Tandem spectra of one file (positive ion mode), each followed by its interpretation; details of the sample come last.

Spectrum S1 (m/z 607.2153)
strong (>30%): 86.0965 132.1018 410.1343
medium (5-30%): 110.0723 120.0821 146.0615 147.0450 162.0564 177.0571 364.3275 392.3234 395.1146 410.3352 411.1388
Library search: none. No formula scored well. Small ions: 86.0965 C5H12N+. Observed at 3.5 min.

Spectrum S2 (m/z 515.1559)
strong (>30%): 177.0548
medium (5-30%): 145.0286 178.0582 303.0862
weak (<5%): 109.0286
Likely formula C26H26O11 ([M+H]+, ion C26H27O11+). Class: Cinnamic acids and derivatives. Estimated probability 0.71. Observed at 3.7 min.
Structure candidates for C26H28O12 [M+H-H2O]+, most likely first: COc1cc(C=CC(=O)OC2C(O)C(O)C(O)C(OC(=O)C=Cc3ccc(O)c(OC)c3)C2O)ccc1O 0.09; COc1cc(C=CC(=O)OC2C(O)C(O)C(OC(=O)C=Cc3ccc(O)c(OC)c3)C(O)C2O)ccc1O 0.06; something else 0.85
Peak assignments: 303.0862 C16H15O6+; 177.0548 C10H9O3+; 145.0286 C9H5O2+; 109.0286 C6H5O2+

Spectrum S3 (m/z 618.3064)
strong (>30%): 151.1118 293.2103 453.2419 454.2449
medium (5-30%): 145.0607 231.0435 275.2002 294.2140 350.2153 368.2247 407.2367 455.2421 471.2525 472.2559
Ion formula probably C28H48N3O10S+. Estimated probability 0.67. Observed at 3.5 min.
Structure candidates for C28H47N3O10S [M+H]+, most likely first: CCCCCC(O)C(C=CC(=O)CCCCCCCC(=O)O)SCC(NC(=O)CCC(N)C(=O)O)C(=O)NCC(=O)O (in silico) 0.13; something else 0.87
Peak assignments: 471.2525 C23H39N2O6S+ loss of C5H9NO4; 368.2247 C20H34NO3S+; 293.2103 C18H29O3+; 275.2002 C18H27O2+; 151.1118 C10H15O+; 145.0607 C5H9N2O3+

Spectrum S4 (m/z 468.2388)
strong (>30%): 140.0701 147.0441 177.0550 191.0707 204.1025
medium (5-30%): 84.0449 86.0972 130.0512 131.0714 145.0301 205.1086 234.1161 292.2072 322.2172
Ion formula probably C27H34NO6+. Estimated probability 0.86. Observed at 3.6 min.
Peak assignments: 322.2172 C22H28NO+ loss of C5H6O5; 292.2072 C21H26N+ loss of C6H8O6; 204.1025 C12H14NO2+; 191.0707 C11H11O3+; 177.0550 C10H9O3+; 147.0441 C9H7O2+; 140.0701 C7H10NO2+; 86.0972 C5H12N+; 84.0449 C4H6NO+

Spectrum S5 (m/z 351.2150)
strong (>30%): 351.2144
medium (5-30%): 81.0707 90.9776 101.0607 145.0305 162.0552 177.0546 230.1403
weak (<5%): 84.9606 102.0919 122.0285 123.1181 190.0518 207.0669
Ion formula probably C20H31O5+. A better scan would help confirm this. Observed at 3.6 min.

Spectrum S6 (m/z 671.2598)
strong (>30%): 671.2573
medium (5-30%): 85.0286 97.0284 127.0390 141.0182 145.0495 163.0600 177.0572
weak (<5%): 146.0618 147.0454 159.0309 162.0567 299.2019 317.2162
Likely formula C35H40N2O10 ([M+Na]+, ion C35H40N2NaO10+). Another ion of the same compound would help confirm this. Estimated probability 0.79. Observed at 3.5 min.
Peak assignments: 671.2573 precursor; 299.2019 C20H27O2+; 177.0572 C13H7N+•; 163.0600 C6H11O5+; 159.0309 C9H5NO2+•; 145.0495 C6H9O4+; 141.0182 C6H5O4+; 127.0390 C6H7O3+; 97.0284 C5H5O2+; 85.0286 C4H5O2+

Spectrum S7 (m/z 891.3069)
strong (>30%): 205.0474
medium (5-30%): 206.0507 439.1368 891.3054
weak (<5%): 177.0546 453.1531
Likely formula C44H52O18 ([M+Na]+, ion C44H52NaO18+). Estimated probability 0.80. Observed at 3.7 min.
Structure candidates for C44H52O18 [M+Na]+, most likely first: COc1cc(C(=O)C(CO)Oc2c(OC)cc(C3OCC4C(c5cc(OC)c(OC(CO)C(O)c6cc(OC)c(O)c(OC)c6)c(OC)c5)OCC34)cc2OC)cc(OC)c1O (in silico) 0.14; COc1cc(C(=O)C(CO)Oc2c(OC)cc(C(O)C(CO)Oc3c(OC)cc(C4OCC5C(c6cc(OC)c(O)c(OC)c6)OCC45)cc3OC)cc2OC)cc(OC)c1O (in silico) 0.04; something else 0.82
Peak assignments: 891.3054 precursor; 205.0474 C9H10NaO4+; 177.0546 C10H9O3+

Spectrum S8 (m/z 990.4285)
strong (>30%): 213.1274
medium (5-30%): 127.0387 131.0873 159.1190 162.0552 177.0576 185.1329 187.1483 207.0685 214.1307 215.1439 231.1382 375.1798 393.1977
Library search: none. No formula scored well. Observed at 3.6 min.

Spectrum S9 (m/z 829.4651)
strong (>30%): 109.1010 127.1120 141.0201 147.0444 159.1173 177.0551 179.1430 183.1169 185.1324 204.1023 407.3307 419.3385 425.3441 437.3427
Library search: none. No formula scored well. Small ions: 159.1173 C12H15+, 127.1120 C8H15O+, 109.1010 C8H13+. Observed at 3.6 min.

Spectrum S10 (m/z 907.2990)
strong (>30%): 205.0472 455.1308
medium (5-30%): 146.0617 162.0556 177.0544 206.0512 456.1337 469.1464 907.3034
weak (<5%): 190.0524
Ion formula probably C44H52NaO19+. Estimated probability 0.51. Observed at 3.5 min.
Peak assignments: 907.3034 precursor; 455.1308 C22H24NaO9+; 205.0472 C9H10NaO4+; 177.0544 C10H9O3+

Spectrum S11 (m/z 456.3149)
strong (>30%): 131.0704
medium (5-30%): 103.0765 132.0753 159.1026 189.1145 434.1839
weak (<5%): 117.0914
Likely formula C21H42O9 ([M+NH4]+, ion C21H46NO9+). A better scan would help confirm this. Estimated probability 0.72. Observed at 3.6 min.
Peak assignments: 131.0704 C6H11O3+; 117.0914 C6H13O2+

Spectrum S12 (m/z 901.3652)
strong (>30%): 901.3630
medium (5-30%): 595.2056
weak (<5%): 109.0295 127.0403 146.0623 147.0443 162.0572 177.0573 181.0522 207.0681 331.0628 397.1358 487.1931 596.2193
Ion formula probably C48H54N4NaO12+. Another ion of the same compound would help confirm this. Estimated probability 0.71. Observed at 3.5 min.
Peak assignments: 901.3630 precursor; 207.0681 C14H9NO+•; 181.0522 C12H7NO+•; 177.0573 C13H7N+•; 147.0443 C9H7O2+

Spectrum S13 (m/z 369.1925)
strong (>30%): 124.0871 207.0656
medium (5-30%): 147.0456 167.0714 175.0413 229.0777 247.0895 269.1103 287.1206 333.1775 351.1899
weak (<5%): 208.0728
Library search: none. Candidate ion formulas, none certain: C20H25N4O3+ 0.18. Observed at 3.8 min.

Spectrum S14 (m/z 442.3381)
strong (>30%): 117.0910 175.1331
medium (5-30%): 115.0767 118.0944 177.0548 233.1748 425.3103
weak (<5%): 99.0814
Likely PPG (7), CC(O)COC(C)COC(C)COC(C)COC(C)COC(C)COC(C)CO (C21H44O8, [M+NH4]+). Class: Organooxygen compounds. Estimated probability 0.75. Observed at 3.5 min.
Structure candidates for C21H44O8 [M+NH4]+, most likely first: PPG (7), CC(O)COC(C)COC(C)COC(C)COC(C)COC(C)COC(C)CO 0.75; CC(O)COCC(C)OCC(C)OCC(C)OCC(C)OCC(C)OCC(C)O 0.04; something else 0.21
Peak assignments: 425.3103 C21H45O8+ loss of NH3; 233.1748 C12H25O4+; 175.1331 C9H19O3+; 117.0910 C6H13O2+; 99.0814 C6H11O+

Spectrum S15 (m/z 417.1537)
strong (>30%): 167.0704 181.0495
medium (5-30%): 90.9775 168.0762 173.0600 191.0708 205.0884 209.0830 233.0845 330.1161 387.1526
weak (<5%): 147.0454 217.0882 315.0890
The ion is C22H25O8+. Class: Furanoid lignans. A better scan would help confirm this. Estimated probability 0.93. Observed at 3.6 min.
Structure candidates, most likely first: Ciwujiatone, COc1cc(C(=O)C2COC(c3cc(OC)c(O)c(OC)c3)C2CO)cc(OC)c1O as [M+H-H2O]+ 0.19; COc1cc(C2OCC3C(c4cc(OC)c5c(c4)OCO5)OCC23)cc(OC)c1O as [M+H]+ 0.11; COc1cc(C2OCC3C(c4cc(OC)c(O)c(OC)c4)OCC23)cc(C=O)c1O as [M+H]+ 0.05; something else 0.65
Peak assignments: 191.0708 C11H11O3+; 181.0495 C9H9O4+; 173.0600 C11H9O2+; 167.0704 C9H11O3+

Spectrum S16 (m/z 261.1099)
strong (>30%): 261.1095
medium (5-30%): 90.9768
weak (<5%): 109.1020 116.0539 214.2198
Ion formula probably C13H18NaO4+. Another ion of the same compound would help confirm this. Observed at 3.7 min.

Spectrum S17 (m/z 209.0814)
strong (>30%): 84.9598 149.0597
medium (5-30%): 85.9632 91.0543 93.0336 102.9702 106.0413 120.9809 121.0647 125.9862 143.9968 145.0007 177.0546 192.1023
The ion is C11H13O4+. Much of the strong signal is not assigned to this ion. Observed at 3.5 min.

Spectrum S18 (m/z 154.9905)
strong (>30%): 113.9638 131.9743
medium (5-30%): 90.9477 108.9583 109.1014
Probably not a sample metabolite as such: iron adduct ion, FeC4H7N2O+. Estimated probability 0.92. Observed at 3.6 min.

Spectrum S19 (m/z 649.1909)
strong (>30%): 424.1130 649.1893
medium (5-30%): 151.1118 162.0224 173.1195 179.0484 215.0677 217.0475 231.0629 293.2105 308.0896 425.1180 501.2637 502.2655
Likely formula C32H34O13 ([M+Na]+, ion C32H34NaO13+). Estimated probability 0.80. Observed at 3.7 min.
Peak assignments: 649.1893 precursor; 308.0896 C15H16O7+•; 231.0629 C11H12NaO4+; 217.0475 C10H10NaO4+; 215.0677 C11H12NaO3+; 179.0484 C13H7O+; 151.1118 C10H15O+

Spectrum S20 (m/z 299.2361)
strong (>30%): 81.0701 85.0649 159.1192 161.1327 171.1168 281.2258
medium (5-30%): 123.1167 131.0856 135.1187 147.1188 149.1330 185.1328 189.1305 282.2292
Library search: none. Candidate ion formulas, none certain: C21H31O+ 0.88. If C21H31O+: fragments: 281.2258 C21H29+, 185.1328 C14H17+, 171.1168 C13H15+, 161.1327 C12H17+, 149.1330 C11H17+, 131.0856 C10H11+, 123.1167 C9H15+, 85.0649 C5H9O+, 81.0701 C6H9+. Mass differences fit H2O to 281.2258. Observed at 3.6 min.

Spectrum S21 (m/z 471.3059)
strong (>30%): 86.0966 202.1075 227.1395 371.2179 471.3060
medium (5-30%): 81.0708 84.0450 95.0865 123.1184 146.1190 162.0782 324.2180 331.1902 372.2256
Ion formula probably C24H43N2O7+. A better scan would help confirm this. Estimated probability 0.81. Observed at 3.7 min.
Peak assignments: 471.3060 precursor; 372.2256 C18H32N2O6+•; 371.2179 C18H31N2O6+ loss of C6H12O; 324.2180 C18H30NO4+ loss of C6H13NO3; 227.1395 C11H19N2O3+; 202.1075 C9H16NO4+; 162.0782 C9H10N2O+•; 95.0865 C7H11+; 86.0966 C5H12N+; 84.0450 C4H6NO+; 81.0708 C6H9+

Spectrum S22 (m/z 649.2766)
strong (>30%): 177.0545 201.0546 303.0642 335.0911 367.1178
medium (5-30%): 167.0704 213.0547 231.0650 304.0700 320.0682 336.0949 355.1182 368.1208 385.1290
Likely formula C35H40N2O10 ([M+H]+, ion C35H41N2O10+). Estimated probability 0.85. Observed at 3.5 min.
Structure candidates for C35H40N2O10 [M+H]+, most likely first: COc1cc(C=CC(=O)NCCCCNC(=O)C=Cc2cc(OC)c3c(c2)C(CO)C(c2cc(OC)c(O)c(OC)c2)O3)ccc1O (in silico) 0.10; something else 0.90
Peak assignments: 385.1290 C21H21O7+; 367.1178 C21H19O6+; 355.1182 C20H19O6+; 335.0911 C20H15O5+; 320.0682 C19H12O5+•; 303.0642 C19H11O4+; 231.0650 C13H11O4+; 213.0547 C13H9O3+; 201.0546 C12H9O3+; 177.0545 C10H9O3+; 167.0704 C9H11O3+

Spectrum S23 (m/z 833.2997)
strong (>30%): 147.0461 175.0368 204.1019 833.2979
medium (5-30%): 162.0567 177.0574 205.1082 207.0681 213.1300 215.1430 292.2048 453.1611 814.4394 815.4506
Ion formula probably C42H50NaO16+. A better scan would help confirm this. Estimated probability 0.72. Observed at 3.7 min.
Structure candidates for C42H50O16 [M+Na]+, most likely first: COc1cc(C(O)C(CO)Oc2c(OC)cc(C3OCC4C(c5cc(OC)c(OC(CO)C(O)c6ccc(O)c(OC)c6)c(OC)c5)OCC34)cc2OC)ccc1O 0.14; COc1cc(C(O)C(CO)Oc2ccc(C(O)C(CO)Oc3c(OC)cc(C4OCC5C(c6cc(OC)c(O)c(OC)c6)OCC45)cc3OC)cc2OC)ccc1O 0.03; COc1cc(C(O)C(CO)Oc2c(OC)cc(C(O)C(CO)Oc3c(OC)cc(C4Oc5c(OC)cc(C=CCO)cc5C4CO)cc3OC)cc2OC)ccc1O 0.03; COc1cc(C(O)C(CO)Oc2c(OC)cc(C3OCC4C(c5cc(OC)c(OC(CO)C(O)c6cccc(O)c6OC)c(OC)c5)OCC34)cc2OC)ccc1O 0.03; something else 0.77
Peak assignments: 833.2979 precursor; 215.1430 C15H19O+; 175.0368 C8H8NaO3+

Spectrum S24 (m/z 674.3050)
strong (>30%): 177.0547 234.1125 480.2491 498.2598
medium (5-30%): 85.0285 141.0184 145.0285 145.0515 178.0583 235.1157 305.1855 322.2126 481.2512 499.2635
Tentatively N(1),N(5),N(10)-triferuloyl spermidine, COc1cc(C=CC(=O)NCCCCN(CCCNC(=O)C=Cc2ccc(O)c(OC)c2)C(=O)C=Cc2ccc(O)c(OC)c2)ccc1O (C37H43N3O9, [M+H]+). Class: Cinnamic acids and derivatives. Estimated probability 0.52. Observed at 3.6 min.
Structure candidates for C37H43N3O9 [M+H]+, most likely first: N(1),N(5),N(10)-triferuloyl spermidine, COc1cc(C=CC(=O)NCCCCN(CCCNC(=O)C=Cc2ccc(O)c(OC)c2)C(=O)C=Cc2ccc(O)c(OC)c2)ccc1O 0.52; COc1cc(C=CC(=O)C(CCCNCCCN)N(C(=O)C=Cc2ccc(O)c(OC)c2)C(=O)C=Cc2ccc(O)c(OC)c2)ccc1O 0.04; something else 0.44
Peak assignments: 498.2598 C27H36N3O6+ loss of C10H8O3; 480.2491 C27H34N3O5+ loss of C10H10O4; 322.2126 C17H28N3O3+; 305.1855 C17H25N2O3+; 234.1125 C13H16NO3+; 177.0547 C10H9O3+; 145.0515 C9H7NO+•; 145.0285 C9H5O2+; 141.0184 C6H5O4+; 85.0285 C4H5O2+

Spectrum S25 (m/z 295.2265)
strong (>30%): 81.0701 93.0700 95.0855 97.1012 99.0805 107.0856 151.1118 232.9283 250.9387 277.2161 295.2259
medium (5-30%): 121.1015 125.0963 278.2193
Ion formula probably C18H31O3+. Estimated probability 0.56. Observed at 3.8 min.
Peak assignments: 295.2259 precursor; 277.2161 C18H29O2+ loss of H2O; 151.1118 C10H15O+ loss of C8H16O2; 125.0963 C8H13O+ loss of C10H18O2; 121.1015 C9H13+ loss of C9H18O3; 107.0856 C8H11+ loss of C10H20O3; 99.0805 C6H11O+ loss of C12H20O2; 97.1012 C7H13+ loss of C11H18O3; 95.0855 C7H11+; 93.0700 C7H9+; 81.0701 C6H9+

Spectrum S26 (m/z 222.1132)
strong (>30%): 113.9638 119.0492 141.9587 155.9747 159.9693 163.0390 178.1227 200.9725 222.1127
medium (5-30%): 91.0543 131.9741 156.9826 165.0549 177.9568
Ion formula probably C12H16NO3+. A better scan would help confirm this. Much of the strong signal is not assigned to this ion. Observed at 3.6 min.

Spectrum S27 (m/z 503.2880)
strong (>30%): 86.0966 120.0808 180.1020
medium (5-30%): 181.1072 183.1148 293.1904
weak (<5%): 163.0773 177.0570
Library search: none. No formula scored well. Small ions: 120.0808 C8H10N+, 86.0966 C5H12N+. Observed at 3.7 min.

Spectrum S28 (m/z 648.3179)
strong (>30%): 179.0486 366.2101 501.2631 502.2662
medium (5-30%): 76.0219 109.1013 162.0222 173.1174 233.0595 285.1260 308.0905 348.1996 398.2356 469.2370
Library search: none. No formula scored well. Small ions: 109.1013 C8H13+. Observed at 3.7 min.

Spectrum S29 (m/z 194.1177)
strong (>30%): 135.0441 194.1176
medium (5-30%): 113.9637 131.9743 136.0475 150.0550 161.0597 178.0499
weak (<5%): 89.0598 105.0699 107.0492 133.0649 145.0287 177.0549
Ion formula probably C11H16NO2+. Estimated probability 0.79. Observed at 3.6 min.
Peak assignments: 194.1176 precursor; 150.0550 C8H8NO2+ loss of C3H8; 135.0441 C8H7O2+ loss of C3H9N; 133.0649 C9H9O+ loss of C2H7NO; 107.0492 C7H7O+ loss of C4H9NO; 105.0699 C8H9+ loss of C3H7NO2

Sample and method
Organism: Zea mays with Bacillus subtilis
Mass spectrometer: Q-Exactive
Preparation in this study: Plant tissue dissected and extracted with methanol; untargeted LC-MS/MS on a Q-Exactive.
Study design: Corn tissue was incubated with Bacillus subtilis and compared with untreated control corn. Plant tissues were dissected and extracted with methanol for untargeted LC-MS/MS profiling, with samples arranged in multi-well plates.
Extract: methanol
Material: corn plant tissue
Treatment: Bacillus subtilis inoculation
Title: Corn-Bacillus Interaction V
